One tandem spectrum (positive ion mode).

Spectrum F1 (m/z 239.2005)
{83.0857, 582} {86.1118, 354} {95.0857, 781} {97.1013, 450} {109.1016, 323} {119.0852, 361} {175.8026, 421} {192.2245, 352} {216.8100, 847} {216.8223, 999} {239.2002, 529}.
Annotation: The ion is C15H27O2+. A better scan would help confirm this. RT 1416 s.

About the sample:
Source given for the study: environmental samples
Study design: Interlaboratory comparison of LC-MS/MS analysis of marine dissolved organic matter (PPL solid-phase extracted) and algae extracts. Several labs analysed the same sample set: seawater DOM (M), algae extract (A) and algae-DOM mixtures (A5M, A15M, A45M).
Extract: PPL solid-phase extraction
Material: algae extract 5% in marine DOM
Method: laboratory 24
Title: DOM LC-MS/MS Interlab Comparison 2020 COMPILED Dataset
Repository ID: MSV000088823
